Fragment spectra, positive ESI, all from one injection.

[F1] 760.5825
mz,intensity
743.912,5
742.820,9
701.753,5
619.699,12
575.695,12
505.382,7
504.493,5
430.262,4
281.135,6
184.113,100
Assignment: Probably PC 34:1, C42H82NO8P, as [M+H]+. Confidence 0.75. RT = 44.0 min.
Fragment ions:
- 184.113 C13H14N+

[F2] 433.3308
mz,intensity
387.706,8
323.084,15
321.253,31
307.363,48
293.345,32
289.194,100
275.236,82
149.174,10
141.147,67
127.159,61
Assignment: Ion formula probably C27H45O4+. Much of the strong signal is not assigned to this ion. RT = 44.0 min

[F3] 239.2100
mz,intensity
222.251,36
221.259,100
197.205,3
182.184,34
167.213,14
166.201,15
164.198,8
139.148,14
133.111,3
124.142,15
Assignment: The ion is C14H27N2O+. This scan alone may not settle the call. Much of the strong signal is not assigned to this ion. RT = 44.0 min

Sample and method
Species: Homo sapiens
Acquired on: LTQ Orbitrap Velos
Method: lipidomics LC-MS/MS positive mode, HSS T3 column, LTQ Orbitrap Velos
Material: primary human airway epithelial cells
Treatment: mock infection
Time: 24 h
Project: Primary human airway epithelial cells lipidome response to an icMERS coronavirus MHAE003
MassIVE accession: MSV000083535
